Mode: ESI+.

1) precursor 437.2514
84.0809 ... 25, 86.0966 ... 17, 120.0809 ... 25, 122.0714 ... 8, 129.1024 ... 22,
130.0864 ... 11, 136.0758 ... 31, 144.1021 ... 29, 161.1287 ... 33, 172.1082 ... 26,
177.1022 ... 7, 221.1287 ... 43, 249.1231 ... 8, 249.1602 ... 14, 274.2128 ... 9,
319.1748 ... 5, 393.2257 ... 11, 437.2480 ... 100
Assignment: By mass alone: 172.1082 C7H14N3O2+, 161.1287 C7H17N2O2+, 144.1021 C7H14NO2+, 136.0758 C8H10NO+, 130.0864 C6H12NO2+, 129.1024 C6H13N2O+, 122.0714 C6H8N3+, 120.0809 C8H10N+, 86.0966 C5H12N+, 84.0809 C5H10N+. Commonly read as 136.0758 (tyrosine immonium), 120.0809 (phenylalanine immonium), 86.0966 (leucine or isoleucine immonium), though other structures fit. No formula scored well. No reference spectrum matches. Observed at 2.4 min.

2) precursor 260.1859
101.0598 ... 90 "C5H9O2+", 115.0755 ... 44 "C6H11O2+", 116.0704 ... 10 "C5H10NO2+", 123.0805 ... 6, 140.0699 ... 5 "C7H10NO2+",
143.0354 ... 6, 150.0551 ... 6, 151.0758 ... 8, 168.0661 ... 5, 179.0707 ... 8,
179.1070 ... 8 "C11H15O2+ (loss of C2H11NO2)", 182.0814 ... 8, 207.1023 ... 12, 210.0762 ... 6, 214.1440 ... 5 "C11H20NO3+ (loss of C2H6O)",
225.0761 ... 6, 225.1125 ... 9, 260.1864 ... 100 "C13H26NO4+ (precursor)"
Assignment: Best ion formula, uncertain: C13H26NO4+. (p = 0.89). Observed at 2.5 min.

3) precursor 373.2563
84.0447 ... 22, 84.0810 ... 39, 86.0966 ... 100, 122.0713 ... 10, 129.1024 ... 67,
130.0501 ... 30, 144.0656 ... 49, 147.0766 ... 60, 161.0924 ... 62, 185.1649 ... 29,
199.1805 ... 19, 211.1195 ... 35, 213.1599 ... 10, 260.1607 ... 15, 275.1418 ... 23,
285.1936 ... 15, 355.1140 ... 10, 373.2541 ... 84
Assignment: Ranked ion formulas (unconfirmed): C16H33N6O4+, score 0.76. Top candidate: [M+H]+ of C16H32N6O4. Assuming C16H33N6O4+: peaks explained: 260.1607 C11H22N3O4+, 213.1599 C11H21N2O2+, 211.1195 C9H15N4O2+, 199.1805 C11H23N2O+, 185.1649 C10H21N2O+, 161.0924 C6H13N2O3+, 147.0766 C5H11N2O3+, 144.0656 C6H10NO3+, 130.0501 C5H8NO3+, 129.1024 C6H13N2O+, 122.0713 C6H8N3+, 86.0966 C5H12N+, 84.0810 C5H10N+, 84.0447 C4H6NO+. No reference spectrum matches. Observed at 2.5 min.

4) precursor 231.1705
83.0494 ... 12 "C5H7O+", 86.0966 ... 85 "C5H12N+", 97.0649 ... 4 "C6H9O+", 101.0597 ... 4, 111.0442 ... 11 "C6H7O2+",
114.0915 ... 5 "C6H12NO+", 125.0598 ... 4, 129.0547 ... 5 "C6H9O3+", 132.1020 ... 100 "C6H14NO2+ (loss of C5H9NO)", 135.0440 ... 5,
139.0392 ... 4, 153.0547 ... 9, 167.0704 ... 4, 171.0649 ... 5, 181.0495 ... 3,
185.1650 ... 25 "C10H21N2O+ (loss of CH2O2)", 213.1605 ... 4, 231.1706 ... 87 "C11H23N2O3+ (precursor)"
Assignment: C11H23N2O3+; most likely C11H22N2O3 as [M+H]+. No structure assigned. Class: Carboxylic acids and derivatives. (p = 0.94). Observed at 2.4 min.
Structure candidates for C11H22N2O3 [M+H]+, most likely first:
- Valylleucine, CC(C)CC(NC(=O)C(N)C(C)C)C(=O)O: 0.25
- ValylIsoleucine, CCC(C)C(NC(=O)C(N)C(C)C)C(=O)O: 0.11
- Leucylvaline, CC(C)CC(N)C(=O)NC(C(=O)O)C(C)C: 0.04
- something else: 0.60

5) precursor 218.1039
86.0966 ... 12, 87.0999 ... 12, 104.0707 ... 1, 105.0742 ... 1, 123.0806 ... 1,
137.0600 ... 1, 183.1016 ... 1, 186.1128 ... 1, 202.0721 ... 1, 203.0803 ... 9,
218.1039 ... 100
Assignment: By mass alone: 104.0707 C4H10NO2+, 86.0966 C5H12N+. Commonly read as 86.0966 (leucine or isoleucine immonium), though other structures fit. No formula scored well. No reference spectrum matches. Observed at 2.5 min.

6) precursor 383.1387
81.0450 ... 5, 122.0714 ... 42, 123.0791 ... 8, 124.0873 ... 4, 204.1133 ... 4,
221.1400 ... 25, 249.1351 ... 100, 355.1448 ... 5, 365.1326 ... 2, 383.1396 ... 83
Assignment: Ranked ion formulas (unconfirmed): C16H23N4O5S+, score 0.51. Top candidate: [M+H]+ of C16H22N4O5S. Assuming C16H23N4O5S+: fragments: 355.1448 C15H23N4O4S+, 249.1351 C12H17N4O2+, 221.1400 C11H17N4O+, 204.1133 C11H14N3O+, 124.0873 C6H10N3+, 122.0714 C6H8N3+, 81.0450 C4H5N2+. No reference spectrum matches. Observed at 2.5 min.

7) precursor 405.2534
84.0810 ... 45 "C5H10N+", 86.0967 ... 32 "C5H12N+", 89.0420 ... 3, 104.0529 ... 28 "C4H10NS+", 116.0707 ... 4 "C5H10NO2+",
122.0710 ... 3, 129.1024 ... 29 "C6H13N2O+", 143.1179 ... 6 "C7H15N2O+", 144.1021 ... 96 "C7H14NO2+", 159.1132 ... 8 "C7H15N2O2+",
161.1287 ... 100 "C7H17N2O2+", 172.1156 ... 48 "C9H18NS+", 187.1077 ... 7 "C8H15N2O3+", 217.1373 ... 67 "C10H21N2OS+", 219.1338 ... 6 "C9H19N2O4+",
245.1311 ... 7 "C11H21N2O2S+", 274.2128 ... 26 "C13H28N3O3+", 405.2535 ... 72 "C18H37N4O4S+ (precursor)"
Assignment: C18H37N4O4S+; most likely C18H36N4O4S as [M+H]+. No structure assigned. Class: Polypeptides. (p = 0.81). Observed at 2.4 min.

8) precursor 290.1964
84.0446 ... 3, 85.0286 ... 13 "C4H5O2+", 96.0445 ... 5 "C5H6NO+", 98.0602 ... 6 "C5H8NO+", 99.0442 ... 47 "C5H7O2+",
109.0282 ... 2, 115.0755 ... 9 "C6H11O2+", 117.0547 ... 100 "C5H9O3+", 126.0551 ... 14 "C6H8NO2+", 138.0551 ... 94 "C7H8NO2+",
144.0658 ... 17 "C6H10NO3+", 158.1175 ... 2, 168.0657 ... 12, 186.0764 ... 11, 290.1974 ... 54 "C14H28NO5+ (precursor)"
Assignment: Best ion formula, uncertain: C14H28NO5+. (p = 0.51). Observed at 2.5 min.

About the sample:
Sample origin: Pseudo-nitzschia cuspidata
Instrument: Q Exactive
Method: Q Exactive
Treatment: jasmonic acid
Study: 220420 PcuspJA EnvMetabOrbi
Repository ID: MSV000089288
